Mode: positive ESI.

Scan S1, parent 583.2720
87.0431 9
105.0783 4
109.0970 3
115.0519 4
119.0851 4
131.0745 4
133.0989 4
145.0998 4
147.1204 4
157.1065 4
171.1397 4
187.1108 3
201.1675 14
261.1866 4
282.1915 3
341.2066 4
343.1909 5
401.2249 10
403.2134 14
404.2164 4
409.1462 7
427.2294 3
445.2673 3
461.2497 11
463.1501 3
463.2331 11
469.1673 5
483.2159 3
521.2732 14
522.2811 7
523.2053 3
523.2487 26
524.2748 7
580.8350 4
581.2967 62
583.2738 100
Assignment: Ion formula probably C27H44NaO12+. This scan alone may not settle the call. tR 330 s.

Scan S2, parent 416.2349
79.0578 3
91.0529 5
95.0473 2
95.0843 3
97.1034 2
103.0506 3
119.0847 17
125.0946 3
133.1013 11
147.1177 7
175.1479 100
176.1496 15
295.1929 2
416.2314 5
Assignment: Tentatively Cc1cc(C(C)(C)C)cc(C)c1CN1CCN(c2ccc(S(N)(=O)=O)cc2)CC1 (C23H33N3O2S, [M+H]+). tR 328 s.
Fragment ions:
91.0529 = C7H7+
119.0847 = C9H11+
133.1013 = C10H13+
175.1479 = C13H19+
416.2314 = precursor
Structure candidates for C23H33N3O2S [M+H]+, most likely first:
Cc1cc(C(C)(C)C)cc(C)c1CN1CCN(c2ccc(S(N)(=O)=O)cc2)CC1 0.51
not listed 0.49

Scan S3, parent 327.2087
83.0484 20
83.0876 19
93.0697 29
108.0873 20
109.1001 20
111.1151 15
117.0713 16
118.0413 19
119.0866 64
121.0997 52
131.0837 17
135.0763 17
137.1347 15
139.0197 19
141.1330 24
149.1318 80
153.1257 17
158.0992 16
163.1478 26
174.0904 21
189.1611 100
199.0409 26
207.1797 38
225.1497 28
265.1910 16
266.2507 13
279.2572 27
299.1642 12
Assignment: By mass alone: 163.1478 C12H19+, 149.1318 C11H17+, 93.0697 C7H9+. No confident formula. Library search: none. tR 325 s.

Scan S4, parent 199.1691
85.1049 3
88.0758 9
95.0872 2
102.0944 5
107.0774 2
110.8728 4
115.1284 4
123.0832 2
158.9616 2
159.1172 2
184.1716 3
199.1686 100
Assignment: Likely formula C12H22O2 ([M+H]+, ion C12H23O2+). tR 336 s.

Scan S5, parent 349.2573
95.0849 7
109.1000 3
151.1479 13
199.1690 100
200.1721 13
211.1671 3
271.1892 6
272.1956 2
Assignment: Likely 2-[2-[2-(2-hydroxyethoxy)ethoxy]ethoxy]ethyl decanoate, CCCCCCCCCC(=O)OCCOCCOCCOCCO (C18H36O6, [M+H]+). Class: Fatty Acyls. tR 336 s.
Fragment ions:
95.0849 = C7H11+
151.1479 = C11H19+
199.1690 = C12H23O2+ from *CCOC(=O)CCCCCCCCC
271.1892 = C15H27O4+
Structure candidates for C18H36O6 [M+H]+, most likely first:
2-[2-[2-(2-hydroxyethoxy)ethoxy]ethoxy]ethyl decanoate, CCCCCCCCCC(=O)OCCOCCOCCOCCO 0.71
not listed 0.29

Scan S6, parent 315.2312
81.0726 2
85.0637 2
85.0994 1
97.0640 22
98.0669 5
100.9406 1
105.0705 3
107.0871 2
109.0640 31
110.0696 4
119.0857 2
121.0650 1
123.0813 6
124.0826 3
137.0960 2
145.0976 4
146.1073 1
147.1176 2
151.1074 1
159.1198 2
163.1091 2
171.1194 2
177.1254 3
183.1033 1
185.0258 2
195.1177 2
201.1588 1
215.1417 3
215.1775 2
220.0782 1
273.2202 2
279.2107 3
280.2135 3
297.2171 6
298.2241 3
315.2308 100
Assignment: Likely formula C21H30O2 ([M+H]+, ion C21H31O2+). This scan alone may not settle the call. tR 333 s.
Fragment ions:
85.0637 = C5H9O+
97.0640 = C6H9O+
109.0640 = C7H9O+
119.0857 = C9H11+
137.0960 = C9H13O+
215.1417 = C15H19O+
273.2202 = C19H29O+
279.2107 = C21H27+
315.2308 = precursor
Structure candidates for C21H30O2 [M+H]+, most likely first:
progesterone, CC(=O)C1CCC2C3CCC4=CC(=O)CCC4(C)C3CCC12C 0.32
CCC1CC2C3CCC(=O)C3(C)CCC2C2(C)CCC(=O)C=C12 0.08
CC=C1C(O)CC2C3CCC4=CC(=O)CCC4(C)C3CCC12C 0.04
Vinyltestosterone, C=CC1(O)CCC2C3CCC4=CC(=O)CCC4(C)C3CCC21C 0.03
CC12CCC(=O)C=C1CCC1C2CCC2(C)C1CCC21CC1O 0.03
not listed 0.50

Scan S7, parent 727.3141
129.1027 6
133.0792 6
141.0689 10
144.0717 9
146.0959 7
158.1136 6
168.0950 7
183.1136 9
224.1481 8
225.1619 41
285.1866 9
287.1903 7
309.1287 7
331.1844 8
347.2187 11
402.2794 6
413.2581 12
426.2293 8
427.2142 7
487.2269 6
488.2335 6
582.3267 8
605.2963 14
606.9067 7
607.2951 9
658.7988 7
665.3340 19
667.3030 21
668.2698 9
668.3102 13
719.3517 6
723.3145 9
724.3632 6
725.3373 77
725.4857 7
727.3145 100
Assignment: Ion formula probably C33H52NaO16+. This scan alone may not settle the call. tR 327 s.

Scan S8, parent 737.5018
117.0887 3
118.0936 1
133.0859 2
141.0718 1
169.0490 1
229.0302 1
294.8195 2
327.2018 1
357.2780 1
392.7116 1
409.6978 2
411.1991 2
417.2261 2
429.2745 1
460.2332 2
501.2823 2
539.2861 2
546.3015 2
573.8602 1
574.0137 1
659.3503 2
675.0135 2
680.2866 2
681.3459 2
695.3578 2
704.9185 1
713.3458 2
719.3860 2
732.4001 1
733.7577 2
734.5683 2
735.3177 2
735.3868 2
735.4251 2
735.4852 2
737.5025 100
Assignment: Ion formula C36H74NaO13+; adduct and structure open. This ion alone may not settle the call. tR 334 s.

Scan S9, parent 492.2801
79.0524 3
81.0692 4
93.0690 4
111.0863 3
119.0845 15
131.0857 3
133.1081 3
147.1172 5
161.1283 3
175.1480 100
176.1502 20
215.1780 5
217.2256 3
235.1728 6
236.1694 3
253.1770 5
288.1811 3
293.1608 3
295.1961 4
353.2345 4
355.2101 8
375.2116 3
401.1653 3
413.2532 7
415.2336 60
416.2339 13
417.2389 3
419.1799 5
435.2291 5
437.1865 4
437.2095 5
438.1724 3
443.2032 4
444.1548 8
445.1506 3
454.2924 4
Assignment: Likely formula C23H38O10 ([M+NH4]+, ion C23H42NO10+). This scan alone may not settle the call. tR 327 s.
Fragment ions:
93.0690 = C7H9+
119.0845 = C9H11+
147.1172 = C11H15+
175.1480 = C13H19+
215.1780 = C16H23+
355.2101 = C19H31O6+
413.2532 = C22H37O7+

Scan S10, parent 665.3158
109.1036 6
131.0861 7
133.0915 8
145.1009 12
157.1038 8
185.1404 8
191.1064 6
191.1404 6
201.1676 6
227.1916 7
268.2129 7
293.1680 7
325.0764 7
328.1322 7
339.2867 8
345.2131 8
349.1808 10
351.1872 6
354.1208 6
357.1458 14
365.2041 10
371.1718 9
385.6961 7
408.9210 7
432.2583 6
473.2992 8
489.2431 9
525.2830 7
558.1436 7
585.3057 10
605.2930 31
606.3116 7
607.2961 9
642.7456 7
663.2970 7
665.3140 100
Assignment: Ion formula probably C32H50NaO13+. This scan alone may not settle the call. tR 333 s.

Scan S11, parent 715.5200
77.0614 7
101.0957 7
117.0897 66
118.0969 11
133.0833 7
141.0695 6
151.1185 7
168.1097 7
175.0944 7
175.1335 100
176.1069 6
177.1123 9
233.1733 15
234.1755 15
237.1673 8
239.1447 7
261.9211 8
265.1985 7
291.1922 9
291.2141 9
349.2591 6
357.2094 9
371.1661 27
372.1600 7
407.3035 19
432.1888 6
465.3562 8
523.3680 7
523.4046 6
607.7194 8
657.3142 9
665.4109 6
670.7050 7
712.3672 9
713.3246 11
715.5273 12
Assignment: Ion formula C36H75O13+; adduct and structure open. This scan alone may not settle the call. tR 333 s.

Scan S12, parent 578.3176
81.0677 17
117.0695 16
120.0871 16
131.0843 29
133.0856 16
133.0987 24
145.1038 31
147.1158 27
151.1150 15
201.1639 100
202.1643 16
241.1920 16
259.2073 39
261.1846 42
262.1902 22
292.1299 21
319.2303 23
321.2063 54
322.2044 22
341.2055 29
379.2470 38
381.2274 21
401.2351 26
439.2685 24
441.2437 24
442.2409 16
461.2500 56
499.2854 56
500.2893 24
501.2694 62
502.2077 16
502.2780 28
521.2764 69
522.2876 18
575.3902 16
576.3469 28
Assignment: Ion formula probably C27H48NO12+. This scan alone may not settle the call. tR 330 s.

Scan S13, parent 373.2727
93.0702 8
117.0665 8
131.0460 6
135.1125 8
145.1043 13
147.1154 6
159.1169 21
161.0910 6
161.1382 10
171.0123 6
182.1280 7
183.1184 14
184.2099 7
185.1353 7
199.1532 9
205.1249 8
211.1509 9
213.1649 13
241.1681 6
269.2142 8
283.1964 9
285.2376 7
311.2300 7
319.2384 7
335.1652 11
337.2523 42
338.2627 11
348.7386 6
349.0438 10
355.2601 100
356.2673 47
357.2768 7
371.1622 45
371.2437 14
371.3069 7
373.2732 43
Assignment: Ion formula probably C24H37O3+. tR 326 s.

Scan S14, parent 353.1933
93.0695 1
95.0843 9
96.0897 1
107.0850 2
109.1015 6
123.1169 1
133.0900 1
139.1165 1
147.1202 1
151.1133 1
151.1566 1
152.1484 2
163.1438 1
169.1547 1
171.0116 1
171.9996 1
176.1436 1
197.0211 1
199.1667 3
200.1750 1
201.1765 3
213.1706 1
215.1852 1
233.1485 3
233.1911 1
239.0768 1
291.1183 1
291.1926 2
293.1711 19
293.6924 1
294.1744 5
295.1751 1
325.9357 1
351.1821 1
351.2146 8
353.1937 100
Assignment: Likely formula C17H30O6 ([M+Na]+, ion C17H30NaO6+). tR 336 s.
Fragment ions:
95.0843 = C7H11+
107.0850 = C8H11+
109.1015 = C8H13+
123.1169 = C9H15+
291.1926 = C16H28NaO3+
293.1711 = C15H26NaO4+
353.1937 = precursor

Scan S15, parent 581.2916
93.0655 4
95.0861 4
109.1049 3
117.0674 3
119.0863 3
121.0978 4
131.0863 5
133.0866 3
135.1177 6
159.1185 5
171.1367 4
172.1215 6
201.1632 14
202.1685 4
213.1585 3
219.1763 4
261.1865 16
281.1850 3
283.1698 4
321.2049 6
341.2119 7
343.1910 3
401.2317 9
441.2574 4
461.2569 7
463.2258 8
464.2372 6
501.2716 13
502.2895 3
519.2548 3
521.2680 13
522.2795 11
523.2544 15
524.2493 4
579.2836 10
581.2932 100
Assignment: Ion formula probably C28H46NaO11+. This scan alone may not settle the call. tR 331 s.

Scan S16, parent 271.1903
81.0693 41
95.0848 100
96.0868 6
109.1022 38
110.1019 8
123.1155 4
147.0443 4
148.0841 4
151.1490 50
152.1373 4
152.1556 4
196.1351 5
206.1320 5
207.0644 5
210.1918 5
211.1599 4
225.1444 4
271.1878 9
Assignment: Likely formula C15H26O4 ([M+H]+, ion C15H27O4+). This scan alone may not settle the call. tR 335 s.
Fragment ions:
81.0693 = C6H9+
95.0848 = C7H11+
271.1878 = precursor

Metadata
Sample origin: Homo sapiens
MS platform: maXis impact HD
Sample: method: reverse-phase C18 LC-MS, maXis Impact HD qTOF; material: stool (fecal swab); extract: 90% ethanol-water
Study: American Gut Phase 1 - Metabolomics
